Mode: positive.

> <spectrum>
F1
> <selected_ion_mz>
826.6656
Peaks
146.983|10.7
184.073|100.0
185.076|5.7
264.271|6.7
339.292|4.7
551.500|4.8 [C35H67O4+]
573.481|5.0
756.539|9.4
757.552|6.0
822.643|5.2
823.631|5.5
824.535|8.6
824.652|5.8
826.666|20.9 [C48H93NO7P+ (precursor)]
Result: Ion C48H93NO7P+, likely [M+H]+ of C48H92NO7P; structure open. Class: Glycerophospholipids. This scan alone may not settle the call. Elutes at 12.4 min.

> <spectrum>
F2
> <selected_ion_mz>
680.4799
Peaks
184.073|19.9
363.174|3.1
383.138|5.3 [C22H24O4P+]
439.202|29.8 [C26H32O4P+]
440.207|8.7
495.264|90.9 [C30H40O4P+]
496.270|30.7
497.270|3.6
551.326|36.9 [C34H48O4P+]
552.331|11.6
553.337|2.7
607.392|11.1 [C38H56O4P+ loss of C4H11N]
608.395|5.5
663.453|100.0 [C42H64O4P+ loss of NH3]
664.455|45.6
665.458|12.7
678.508|8.1
Result: [M+NH4]+ of C42H63O4P, probably Tris(2,4-di-tert-butylphenyl)phosphate, CC(C)(C)c1ccc(OP(=O)(Oc2ccc(C(C)(C)C)cc2C(C)(C)C)Oc2ccc(C(C)(C)C)cc2C(C)(C)C)c(C(C)(C)C)c1. Class: Organic phosphoric acids and derivatives. Elutes at 12.3 min.
Ranked candidates for C42H63O4P [M+NH4]+: Tris(2,4-di-tert-butylphenyl)phosphate, CC(C)(C)c1ccc(OP(=O)(Oc2ccc(C(C)(C)C)cc2C(C)(C)C)Oc2ccc(C(C)(C)C)cc2C(C)(C)C)c(C(C)(C)C)c1 (0.78); other (0.22)

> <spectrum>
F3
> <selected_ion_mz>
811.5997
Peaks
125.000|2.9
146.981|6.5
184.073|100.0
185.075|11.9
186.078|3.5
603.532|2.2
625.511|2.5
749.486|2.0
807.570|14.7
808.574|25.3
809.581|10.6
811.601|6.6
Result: Tentatively the lipid PC 38:4 (C46H84NO8P, [M+H]+). What was isolated is the M+1 isotope of that ion. Elutes at 12.6 min.

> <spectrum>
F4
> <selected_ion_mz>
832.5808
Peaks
124.998|9.1
146.982|8.7
184.072|100.0
185.076|8.3
469.268|3.5
627.523|3.4
649.521|9.5 [C43H69O4+]
650.517|7.5
651.509|3.7
652.596|5.3
782.557|4.1
783.567|3.8
808.604|4.2
815.483|4.4
816.488|4.3
830.569|26.2
832.583|26.3 [C48H83NO8P+ (precursor)]
Result: Ion C48H83NO8P+, likely [M+H]+ of C48H82NO8P; structure open. Class: Glycerophospholipids. This scan alone may not settle the call. Elutes at 12.1 min.

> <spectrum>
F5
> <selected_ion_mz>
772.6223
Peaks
125.000|3.9
146.980|6.8
164.020|2.0
184.074|100.0
185.077|10.0
186.076|2.5
339.290|16.4 [C21H39O3+]
340.289|4.3
433.233|5.0 [C21H38O7P+]
441.232|2.7
459.256|4.5
601.519|2.7
629.559|2.3
729.473|2.2
756.549|2.1
760.576|3.8
761.595|2.1
769.592|2.1
770.495|3.0
770.605|5.8
772.623|28.6 [C44H87NO7P+ (precursor)]
Result: Ion C44H87NO7P+, likely [M+H]+ of C44H86NO7P; structure open. Class: Glycerophospholipids. Elutes at 12.5 min.

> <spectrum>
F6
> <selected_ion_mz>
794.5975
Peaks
120.963|3.6
124.999|3.1
139.148|2.9
146.981|10.0
153.132|2.3
184.072|90.6
185.076|6.5
195.003|9.1
247.236|2.9
313.264|2.3
339.288|100.0 [C21H39O3+]
340.291|17.4
341.296|3.8
437.203|6.8
438.211|3.5
455.201|2.8
459.247|6.1 [C23H40O7P+]
599.496|2.2
601.514|6.7 [C39H69O4+]
602.520|8.2
603.531|4.6 [C39H71O4+]
605.547|2.5
626.512|2.3
722.552|3.7
723.547|3.5
724.568|5.1 [C42H79NO6P+ loss of C4H6O]
735.578|3.4
756.529|2.3
782.576|5.4
783.564|5.4
784.556|2.4
786.596|3.6
787.583|2.3
790.601|2.8
792.554|9.0
794.597|21.0 [C46H85NO7P+ (precursor)]
Result: Ion C46H85NO7P+, likely [M+H]+ of C46H84NO7P; structure open. Class: Glycerophospholipids. This scan alone may not settle the call. Elutes at 12.5 min.

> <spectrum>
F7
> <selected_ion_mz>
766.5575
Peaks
95.084|2.5
105.069|2.7
107.083|2.5
109.098|2.3
123.116|4.3 [C9H15+]
125.000|5.0
137.129|3.0
146.983|5.7
163.149|4.3
184.073|100.0
185.076|20.5
186.077|11.5
195.002|13.2
198.970|2.2
239.236|6.8 [C16H31O+]
263.233|3.6
337.273|6.1 [C21H37O3+]
338.280|2.5
339.291|2.6
517.955|3.4
575.503|75.8 [C37H67O4+]
576.507|28.0
577.511|8.8
578.519|2.5
623.503|15.5
624.499|10.1
726.489|2.1
754.536|2.2
756.548|2.3
757.530|2.1
760.569|2.2
761.586|2.4
762.594|40.6
763.592|19.3
764.529|10.8
764.591|5.7
Result: Best ion formula, uncertain: C40H81NO10P+. This scan alone may not settle the call. Elutes at 12.3 min.

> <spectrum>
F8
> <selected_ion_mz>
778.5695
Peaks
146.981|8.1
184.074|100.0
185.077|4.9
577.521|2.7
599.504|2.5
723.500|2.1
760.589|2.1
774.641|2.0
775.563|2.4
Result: Ion C45H81NO7P+, likely [M+H]+ of C45H80NO7P; structure open. Elutes at 12.4 min.

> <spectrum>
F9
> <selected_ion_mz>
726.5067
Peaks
104.107|2.4
121.100|3.6
125.000|7.5
146.981|6.4
184.074|100.0
185.077|2.6
337.274|17.5 [C21H37O3+]
338.274|4.1
339.287|9.2 [C21H39O3+]
340.297|2.7
361.283|2.4
390.276|6.0
392.294|9.3
521.444|3.6
587.541|8.9 [C39H71O3+]
724.525|7.0
726.509|12.0 [C40H73NO8P+ (precursor)]
Result: Likely the lipid PC 32:4 (C40H72NO8P, [M+H]+). Elutes at 12.6 min.

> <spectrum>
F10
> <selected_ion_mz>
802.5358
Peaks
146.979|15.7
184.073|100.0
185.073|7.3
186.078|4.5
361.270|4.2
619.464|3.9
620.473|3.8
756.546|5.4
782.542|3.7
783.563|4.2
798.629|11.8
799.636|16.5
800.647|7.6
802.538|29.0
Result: Best ion formula, uncertain: C46H77NO8P+. Elutes at 12.3 min.

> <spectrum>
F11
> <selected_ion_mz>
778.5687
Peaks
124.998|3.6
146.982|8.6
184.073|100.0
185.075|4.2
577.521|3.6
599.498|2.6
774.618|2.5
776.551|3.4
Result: Best ion formula, uncertain: C45H81NO7P+. Elutes at 12.4 min.

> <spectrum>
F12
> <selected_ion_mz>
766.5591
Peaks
95.088|3.1
102.071|3.1
104.106|3.3
124.999|8.4
135.115|4.0
137.131|4.0
146.980|7.4
147.119|3.0
175.148|3.0
184.074|100.0
185.077|24.7
186.076|16.4
187.081|3.0
195.002|8.4
203.179|5.0 [C15H23+]
245.228|5.0 [C18H29+]
263.238|5.2 [C18H31O+]
313.272|4.0 [C19H37O3+]
330.281|2.9
337.274|9.3 [C21H37O3+]
338.275|4.7
339.297|3.0
575.505|77.9 [C37H67O4+]
576.508|42.4 [C33H71NO4P+]
577.515|11.5 [C37H69O4+]
623.503|19.3
624.510|9.8 [C37H71NO4P+]
625.521|3.9
629.554|3.8
756.555|3.8
760.580|4.5
761.599|3.1
762.589|35.0
763.596|20.8
764.529|12.0
764.595|7.2
Result: Best ion formula, uncertain: C40H81NO10P+. This scan alone may not settle the call. Elutes at 12.3 min.

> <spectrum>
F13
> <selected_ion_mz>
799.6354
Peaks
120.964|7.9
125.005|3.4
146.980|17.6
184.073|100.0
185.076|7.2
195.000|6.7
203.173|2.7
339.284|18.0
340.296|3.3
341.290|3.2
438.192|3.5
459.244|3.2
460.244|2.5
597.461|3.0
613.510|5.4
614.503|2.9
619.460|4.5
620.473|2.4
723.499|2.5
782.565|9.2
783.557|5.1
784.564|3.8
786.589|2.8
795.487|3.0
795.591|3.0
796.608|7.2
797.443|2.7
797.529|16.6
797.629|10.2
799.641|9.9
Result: Tentatively the lipid PC O-38:3 (C46H88NO7P, [M+H]+). What was isolated is the M+1 isotope of that ion. Elutes at 12.5 min.

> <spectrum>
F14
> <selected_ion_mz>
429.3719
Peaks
107.085|3.7 [C8H11+]
109.104|4.2
137.098|7.4
149.093|7.9
151.072|4.8
159.115|4.4
163.111|17.1 [C11H15O+]
164.113|7.6
165.090|53.5 [C10H13O2+]
166.095|7.7
175.109|5.2
176.087|4.5
177.090|8.4 [C11H13O2+]
187.104|4.7
191.104|14.4
192.109|7.1
205.122|18.3 [C13H17O2+]
219.136|9.0 [C14H19O2+]
233.152|5.4 [C15H21O2+]
247.163|4.5
289.219|6.5
303.225|6.5
411.362|4.2 [C29H47O+ loss of H2O]
412.365|5.4
429.372|100.0 [C29H49O2+ (precursor)]
Result: Ion formula C29H49O2+; adduct and structure open. This scan alone may not settle the call. Elutes at 12.6 min.
Ranked candidates for C29H48O2 [M+H]+: Cc1c(C)c2c(c(C)c1O)CCC(C)(C=CCC(C)CCCC(C)CCCC(C)C)O2 (0.30); other (0.70)

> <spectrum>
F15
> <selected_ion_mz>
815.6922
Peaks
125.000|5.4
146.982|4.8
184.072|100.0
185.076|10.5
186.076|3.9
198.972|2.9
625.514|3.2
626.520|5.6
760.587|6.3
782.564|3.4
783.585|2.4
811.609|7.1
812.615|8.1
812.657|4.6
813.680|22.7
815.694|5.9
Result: Tentatively the lipid SM 42:2;O2 (C47H93N2O6P, [M+H]+). What was isolated is the M+2 isotope of that ion. Elutes at 12.4 min.

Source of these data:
Sample origin: Homo sapiens
Acquired on: maXis
Study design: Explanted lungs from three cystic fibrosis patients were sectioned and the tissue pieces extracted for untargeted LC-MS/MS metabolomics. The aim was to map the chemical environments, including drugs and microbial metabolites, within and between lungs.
Sample: extract: ethyl acetate:methanol:water 2:2:1; material: lung tissue; clinical group: cystic fibrosis
Title: Cystic Fibrosis Human lung tissue
Tags: cystic fibrosis, human tissue, lung
Repository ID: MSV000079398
